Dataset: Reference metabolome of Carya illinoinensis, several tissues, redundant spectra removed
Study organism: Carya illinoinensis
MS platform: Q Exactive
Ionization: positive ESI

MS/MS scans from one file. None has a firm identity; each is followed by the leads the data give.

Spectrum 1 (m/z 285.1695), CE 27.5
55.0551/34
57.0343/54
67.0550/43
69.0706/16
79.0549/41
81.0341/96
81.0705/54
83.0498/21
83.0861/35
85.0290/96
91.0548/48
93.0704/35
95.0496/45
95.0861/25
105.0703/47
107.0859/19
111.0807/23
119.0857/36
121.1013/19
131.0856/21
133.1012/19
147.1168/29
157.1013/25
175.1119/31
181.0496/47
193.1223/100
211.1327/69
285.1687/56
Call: Likely formula C15H24O5 ([M+H]+, ion C15H25O5+).
Candidates for C15H24O5 [M+H]+, with the chance of each: 0.11 O=C(CCCCCCCc1ccco1)OCC(O)CO (in silico) | 0.10 CCC=CCC1C(=O)CCC1CC(=O)OCC(O)CO | 0.79 something else
Peak formulas, by exact mass: 285.1687 precursor | 211.1327 C12H19O3+ (C3H6O2 lost) | 193.1223 C12H17O2+ (C3H8O3 lost) | 175.1119 C12H15O+ | 157.1013 C12H13+ | 147.1168 C11H15+ | 133.1012 C10H13+ | 131.0856 C10H11+ | 121.1013 C9H13+ | 119.0857 C9H11+ | 111.0807 C7H11O+ | 107.0859 C8H11+ | 105.0703 C8H9+ | 95.0861 C7H11+ | 95.0496 C6H7O+ | 93.0704 C7H9+ | 91.0548 C7H7+ | 85.0290 C4H5O2+ | 83.0861 C6H11+ | 83.0498 C5H7O+ | 81.0705 C6H9+ | 81.0341 C5H5O+ | 79.0549 C6H7+ | 69.0706 C5H9+ | 67.0550 C5H7+ | 57.0343 C3H5O+ | 55.0551 C4H7+

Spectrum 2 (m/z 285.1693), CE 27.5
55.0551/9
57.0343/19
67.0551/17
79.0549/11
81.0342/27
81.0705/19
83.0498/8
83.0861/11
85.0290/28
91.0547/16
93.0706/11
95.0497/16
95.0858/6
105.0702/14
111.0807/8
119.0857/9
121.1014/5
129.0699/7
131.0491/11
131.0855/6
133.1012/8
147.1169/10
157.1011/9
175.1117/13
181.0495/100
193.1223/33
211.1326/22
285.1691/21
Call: Ion formula probably C15H25O5+.
Candidates for C15H24O5 [M+H]+, with the chance of each: 0.12 O=C(CCCCCCCc1ccco1)OCC(O)CO (in silico) | 0.88 something else
Peak formulas, by exact mass: 285.1691 precursor | 211.1326 C12H19O3+ (C3H6O2 lost) | 193.1223 C12H17O2+ (C3H8O3 lost) | 175.1117 C12H15O+ | 157.1011 C12H13+ | 147.1169 C11H15+ | 133.1012 C10H13+ | 131.0855 C10H11+ | 131.0491 C9H7O+ | 129.0699 C10H9+ | 121.1014 C9H13+ | 119.0857 C9H11+ | 111.0807 C7H11O+ | 105.0702 C8H9+ | 95.0858 C7H11+ | 95.0497 C6H7O+ | 93.0706 C7H9+ | 91.0547 C7H7+ | 85.0290 C4H5O2+ | 83.0861 C6H11+ | 83.0498 C5H7O+ | 81.0705 C6H9+ | 81.0342 C5H5O+ | 79.0549 C6H7+ | 67.0551 C5H7+ | 57.0343 C3H5O+ | 55.0551 C4H7+

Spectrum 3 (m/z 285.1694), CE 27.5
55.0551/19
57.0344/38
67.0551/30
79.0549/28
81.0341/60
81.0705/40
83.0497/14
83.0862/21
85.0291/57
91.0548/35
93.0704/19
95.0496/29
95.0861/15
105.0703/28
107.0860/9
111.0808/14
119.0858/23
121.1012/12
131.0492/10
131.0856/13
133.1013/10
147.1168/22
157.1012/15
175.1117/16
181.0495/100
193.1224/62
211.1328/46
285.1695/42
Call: Likely formula C15H24O5 ([M+H]+, ion C15H25O5+).
Candidates for C15H24O5 [M+H]+, with the chance of each: 0.11 O=C(CCCCCCCc1ccco1)OCC(O)CO (in silico) | 0.10 CCC=CCC1C(=O)CCC1CC(=O)OCC(O)CO | 0.79 something else
Peak formulas, by exact mass: 285.1695 precursor | 211.1328 C12H19O3+ (C3H6O2 lost) | 193.1224 C12H17O2+ (C3H8O3 lost) | 175.1117 C12H15O+ | 157.1012 C12H13+ | 147.1168 C11H15+ | 133.1013 C10H13+ | 131.0856 C10H11+ | 131.0492 C9H7O+ | 121.1012 C9H13+ | 119.0858 C9H11+ | 111.0808 C7H11O+ | 107.0860 C8H11+ | 105.0703 C8H9+ | 95.0861 C7H11+ | 95.0496 C6H7O+ | 93.0704 C7H9+ | 91.0548 C7H7+ | 85.0291 C4H5O2+ | 83.0862 C6H11+ | 83.0497 C5H7O+ | 81.0705 C6H9+ | 81.0341 C5H5O+ | 79.0549 C6H7+ | 67.0551 C5H7+ | 57.0344 C3H5O+ | 55.0551 C4H7+
